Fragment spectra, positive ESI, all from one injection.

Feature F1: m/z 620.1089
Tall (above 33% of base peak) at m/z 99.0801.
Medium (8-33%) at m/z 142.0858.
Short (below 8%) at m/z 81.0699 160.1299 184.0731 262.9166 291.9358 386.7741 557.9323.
Fragments with one fitting formula: 142.0858 C7H12NO2+, 99.0801 C6H11O+, 81.0699 C6H9+. RT = 923 s

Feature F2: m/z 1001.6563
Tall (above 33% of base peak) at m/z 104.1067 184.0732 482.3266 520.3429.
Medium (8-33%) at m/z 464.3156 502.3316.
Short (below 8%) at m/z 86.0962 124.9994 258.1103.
Fragments with one fitting formula: 104.1067 C5H14NO+, 86.0962 C5H12N+. Possible markers: 104.1067 (choline). RT = 913 s

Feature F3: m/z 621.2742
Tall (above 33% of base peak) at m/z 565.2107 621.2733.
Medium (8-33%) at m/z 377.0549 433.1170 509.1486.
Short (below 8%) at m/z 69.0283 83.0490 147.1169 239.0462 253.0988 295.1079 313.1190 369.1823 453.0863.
Ranked ion formulas (unconfirmed): C32H47O8P2+ (score 0.18, explains 91%). Mass differences fit C4H8 to 565.2107. RT = 903 s

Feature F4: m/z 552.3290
Tall (above 33% of base peak) at m/z 184.0732 [C5H15NO4P+].
Medium (8-33%) at m/z 149.0448 [C5H9O5+] 221.0845 223.0819 239.0953 241.0929.
Short (below 8%) at m/z 222.0851 225.0424 227.0403 240.0963 295.1041 299.0623 301.0584 371.1212.
Ion formula probably C26H51NO9P+. RT = 910 s

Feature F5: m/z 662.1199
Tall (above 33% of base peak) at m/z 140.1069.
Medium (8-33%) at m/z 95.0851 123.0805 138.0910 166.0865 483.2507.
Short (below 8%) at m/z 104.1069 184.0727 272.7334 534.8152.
Fragments with one fitting formula: 140.1069 C8H14NO+, 138.0910 C8H12NO+, 123.0805 C8H11O+, 104.1069 C5H14NO+, 95.0851 C7H11+. RT = 909 s

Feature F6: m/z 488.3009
Tall (above 33% of base peak) at m/z 74.0963 [C4H12N+] 119.0853 [C9H11+].
Medium (8-33%) at m/z 102.1277 [C6H16N+] 135.0802 [C9H11O+].
Short (below 8%) at m/z 63.9443 74.0600 [C3H8NO+] 99.0444 415.2122.
Ion formula probably C28H42NO6+. A better scan would help confirm this. RT = 770 s

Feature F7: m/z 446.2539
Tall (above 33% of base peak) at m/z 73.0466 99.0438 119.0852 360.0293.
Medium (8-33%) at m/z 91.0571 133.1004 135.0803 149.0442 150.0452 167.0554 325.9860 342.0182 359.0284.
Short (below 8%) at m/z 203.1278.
Fragments with one fitting formula: 149.0442 C5H9O5+, 135.0803 C9H11O+, 133.1004 C10H13+, 119.0852 C9H11+, 99.0438 C5H7O2+. RT = 786 s

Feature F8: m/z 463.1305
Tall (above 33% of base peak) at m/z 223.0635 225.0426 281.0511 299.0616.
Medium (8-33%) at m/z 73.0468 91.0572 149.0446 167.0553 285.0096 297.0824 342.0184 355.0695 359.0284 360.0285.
No confident match or formula. RT = 946 s

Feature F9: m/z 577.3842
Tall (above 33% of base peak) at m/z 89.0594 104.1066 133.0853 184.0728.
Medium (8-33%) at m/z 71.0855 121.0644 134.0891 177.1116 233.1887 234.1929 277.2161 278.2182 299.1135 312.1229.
Ranked ion formulas (unconfirmed): C32H53N2O7+ (score 0.42, explains 84%). Fragments with one fitting formula: 133.0853 C6H13O3+, 121.0644 C8H9O+, 104.1066 C5H14NO+, 89.0594 C4H9O2+, 71.0855 C5H11+. Possible markers: 133.0853 (polyethylene glycol unit), 104.1066 (choline), 89.0594 (polyethylene glycol unit). RT = 873 s

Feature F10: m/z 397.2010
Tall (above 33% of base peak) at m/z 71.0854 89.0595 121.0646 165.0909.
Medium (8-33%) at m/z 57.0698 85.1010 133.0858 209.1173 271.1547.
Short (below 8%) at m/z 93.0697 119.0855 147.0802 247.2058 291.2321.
Ranked ion formulas (unconfirmed): C24H29O5+ (score 0.87, explains 88%). Under C24H29O5+: fragments: 209.1173 C12H17O3+, 165.0909 C10H13O2+, 147.0802 C10H11O+, 121.0646 C8H9O+, 119.0855 C9H11+, 93.0697 C7H9+, 85.1010 C6H13+, 71.0854 C5H11+, 57.0698 C4H9+. RT = 933 s

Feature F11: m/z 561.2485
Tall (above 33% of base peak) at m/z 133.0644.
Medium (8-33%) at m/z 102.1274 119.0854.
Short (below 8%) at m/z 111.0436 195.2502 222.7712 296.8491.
Ranked ion formulas (unconfirmed): C21H41N2O15+ (score 0.18, explains 79%). Fragments with one fitting formula: 119.0854 C9H11+, 102.1274 C6H16N+. RT = 819 s

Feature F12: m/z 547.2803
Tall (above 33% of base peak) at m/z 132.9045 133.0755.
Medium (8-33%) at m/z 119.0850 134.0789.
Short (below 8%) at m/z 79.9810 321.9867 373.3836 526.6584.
Fragments with one fitting formula: 133.0755 C8H9N2+, 119.0850 C9H11+. RT = 698 s

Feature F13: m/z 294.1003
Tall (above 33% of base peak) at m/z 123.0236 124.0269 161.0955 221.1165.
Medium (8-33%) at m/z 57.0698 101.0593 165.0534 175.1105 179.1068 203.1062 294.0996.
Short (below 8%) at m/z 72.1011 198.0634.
Fragments with one fitting formula: 101.0593 C5H9O2+, 57.0698 C4H9+. RT = 853 s

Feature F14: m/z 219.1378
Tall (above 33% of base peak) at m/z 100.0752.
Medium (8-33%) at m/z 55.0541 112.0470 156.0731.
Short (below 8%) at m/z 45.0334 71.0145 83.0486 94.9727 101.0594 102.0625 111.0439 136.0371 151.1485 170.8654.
Fragments with one fitting formula: 111.0439 C6H7O2+, 101.0594 C5H9O2+, 83.0486 C5H7O+, 55.0541 C4H7+, 45.0334 C2H5O+. RT = 825 s

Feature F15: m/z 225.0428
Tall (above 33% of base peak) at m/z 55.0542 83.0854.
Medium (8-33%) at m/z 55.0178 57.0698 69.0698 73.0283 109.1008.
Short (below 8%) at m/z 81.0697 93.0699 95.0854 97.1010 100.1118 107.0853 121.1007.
Ranked ion formulas (unconfirmed): C7H13O6S+ (score 0.75, explains 81%). If right, neutral C7H12O6S, [M+H]+. Under C7H13O6S+: assigned ions: 95.0854 C7H11+, 93.0699 C7H9+, 83.0854 C6H11+, 81.0697 C6H9+, 73.0283 C3H5O2+, 69.0698 C5H9+, 57.0698 C4H9+, 55.0542 C4H7+, 55.0178 C3H3O+. RT = 812 s

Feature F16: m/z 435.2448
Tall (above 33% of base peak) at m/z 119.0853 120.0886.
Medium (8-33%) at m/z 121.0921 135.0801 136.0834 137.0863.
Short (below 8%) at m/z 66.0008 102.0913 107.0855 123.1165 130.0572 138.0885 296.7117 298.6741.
Ranked ion formulas (unconfirmed): C18H35N4O8+ (score 0.16, explains 66%). Fragments with one fitting formula: 135.0801 C9H11O+, 123.1165 C9H15+, 119.0853 C9H11+, 102.0913 C5H12NO+. RT = 716 s

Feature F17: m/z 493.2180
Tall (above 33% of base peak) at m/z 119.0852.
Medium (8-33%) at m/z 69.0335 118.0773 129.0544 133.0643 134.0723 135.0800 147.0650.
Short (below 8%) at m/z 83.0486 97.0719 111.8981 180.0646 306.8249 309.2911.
Ranked ion formulas (unconfirmed): C24H33N2O9+ (score 0.51, explains 79%). Under C24H33N2O9+: main product ions: 180.0646 C9H10NO3+, 147.0650 C6H11O4+, 135.0800 C9H11O+, 133.0643 C9H9O+, 129.0544 C6H9O3+, 119.0852 C9H11+, 83.0486 C5H7O+, 69.0335 C4H5O+. RT = 722 s

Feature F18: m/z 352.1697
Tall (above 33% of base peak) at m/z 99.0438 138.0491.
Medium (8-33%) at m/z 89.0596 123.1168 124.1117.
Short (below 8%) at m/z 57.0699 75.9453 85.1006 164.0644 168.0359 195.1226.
Fragments with one fitting formula: 124.1117 C8H14N+, 123.1168 C9H15+, 99.0438 C5H7O2+, 89.0596 C4H9O2+, 85.1006 C6H13+, 57.0699 C4H9+. RT = 826 s

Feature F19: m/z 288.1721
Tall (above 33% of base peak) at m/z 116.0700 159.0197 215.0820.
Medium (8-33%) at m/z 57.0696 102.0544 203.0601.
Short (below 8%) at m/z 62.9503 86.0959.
Ranked ion formulas (unconfirmed): C14H27NO3P+ (score 0.79, explains 87%). If right, neutral C14H26NO3P, [M+H]+. Under C14H27NO3P+: fragment formulas: 215.0820 C10H16O3P+, 159.0197 C6H8O3P+, 86.0959 C5H12N+, 57.0696 C4H9+. RT = 697 s

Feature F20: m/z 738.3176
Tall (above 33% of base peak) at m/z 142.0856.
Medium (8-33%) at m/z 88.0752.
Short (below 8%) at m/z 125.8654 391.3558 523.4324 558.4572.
Ranked ion formulas (unconfirmed): C32H52NO18+ (score 0.67, explains 71%). Fragments with one fitting formula: 142.0856 C7H12NO2+, 88.0752 C4H10NO+. RT = 840 s

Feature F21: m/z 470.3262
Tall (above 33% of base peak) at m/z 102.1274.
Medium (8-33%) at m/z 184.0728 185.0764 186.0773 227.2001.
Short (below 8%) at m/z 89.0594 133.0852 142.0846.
Ranked ion formulas (unconfirmed): C29H44NO4+ (score 0.80, explains 72%). If right, neutral C29H43NO4, [M+H]+. Under C29H44NO4+: peaks explained: 227.2001 C14H27O2+, 102.1274 C6H16N+. RT = 857 s

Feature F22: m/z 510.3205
Tall (above 33% of base peak) at m/z 104.1068 [C5H14NO+] 184.0732 [C5H15NO4P+].
Medium (8-33%) at m/z 510.3211 [C24H49NO8P+ precursor].
Short (below 8%) at m/z 86.0963 [C5H12N+] 89.0592 109.1240 185.0771 186.0776 270.0457 290.3100 316.9967 438.2280 441.7240 492.3067 [C24H47NO7P+].
Tentatively the lipid LPC 16:1;O (C24H48NO8P, [M+H]+). RT = 910 s

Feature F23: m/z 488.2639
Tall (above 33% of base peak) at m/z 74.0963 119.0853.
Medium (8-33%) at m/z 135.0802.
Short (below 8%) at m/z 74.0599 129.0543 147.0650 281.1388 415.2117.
Ranked ion formulas (unconfirmed): C27H38NO7+ (score 0.85, explains 95%). Under C27H38NO7+: peaks explained: 135.0802 C9H11O+, 119.0853 C9H11+. RT = 717 s

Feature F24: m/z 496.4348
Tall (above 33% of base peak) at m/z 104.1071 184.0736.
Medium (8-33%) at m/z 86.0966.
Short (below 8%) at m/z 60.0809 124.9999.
Fragments with one fitting formula: 104.1071 C5H14NO+, 86.0966 C5H12N+, 60.0809 C3H10N+. Possible markers: 104.1071 (choline). RT = 957 s

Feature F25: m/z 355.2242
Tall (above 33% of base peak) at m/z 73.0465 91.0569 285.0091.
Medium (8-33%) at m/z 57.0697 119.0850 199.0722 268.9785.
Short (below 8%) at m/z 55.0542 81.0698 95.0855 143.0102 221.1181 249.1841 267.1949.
Ion formula probably C16H36O6P+. This spectrum alone may not be enough to confirm it. Much of the strong signal is not assigned to this ion. RT = 848 s

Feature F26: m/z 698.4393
Tall (above 33% of base peak) at m/z 184.0730 [C5H15NO4P+].
Medium (8-33%) at m/z 159.1165 [C12H15+] 221.0843 225.0429 239.0952.
Short (below 8%) at m/z 86.0959 149.0447 [C5H9O5+] 167.0552 174.1398 295.1036 299.0623 369.1235 [C21H22O4P+] 607.2607 635.2936.
Tentatively the lipid PS O-31:5 (C37H64NO9P, [M+H]+). RT = 944 s

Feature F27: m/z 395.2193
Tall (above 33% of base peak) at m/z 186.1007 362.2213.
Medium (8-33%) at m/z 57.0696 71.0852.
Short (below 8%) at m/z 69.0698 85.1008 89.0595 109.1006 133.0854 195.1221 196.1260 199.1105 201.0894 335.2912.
Fragments with one fitting formula: 133.0854 C6H13O3+, 89.0595 C4H9O2+, 85.1008 C6H13+, 71.0852 C5H11+, 57.0696 C4H9+. RT = 950 s

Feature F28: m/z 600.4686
Tall (above 33% of base peak) at m/z 89.0595 [C4H9O2+] 133.0857 [C6H13O3+].
Medium (8-33%) at m/z 90.0629 134.0891 177.1120 [C8H17O4+] 178.1151 416.2585 417.2603.
Short (below 8%) at m/z 87.0437 91.0637 135.0902 242.2856 328.2057 415.2540 [C18H39O10+].
Likely Polidocanol, CCCCCCCCCCCCOCCOCCOCCOCCOCCOCCOCCOCCOCCO or a close isomer (C30H62O10, [M+NH4]+). Class: Organooxygen compounds. RT = 925 s.
Structure candidates for C30H62O10 [M+NH4]+, most likely first: 83% Polidocanol, CCCCCCCCCCCCOCCOCCOCCOCCOCCOCCOCCOCCOCCO | 17% none of these

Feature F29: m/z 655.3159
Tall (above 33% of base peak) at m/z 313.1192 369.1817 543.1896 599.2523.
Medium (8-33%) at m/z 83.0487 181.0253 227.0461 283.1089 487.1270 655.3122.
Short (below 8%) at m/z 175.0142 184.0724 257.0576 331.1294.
Mass differences fit C4H8 to 599.2523. Fragments with one fitting formula: 83.0487 C5H7O+. RT = 914 s

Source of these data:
Organism or sample type: Homo sapiens
Mass spectrometer: Orbitrap Eclipse
Material: plasma (NIST SRM 1950 reference material)
Study: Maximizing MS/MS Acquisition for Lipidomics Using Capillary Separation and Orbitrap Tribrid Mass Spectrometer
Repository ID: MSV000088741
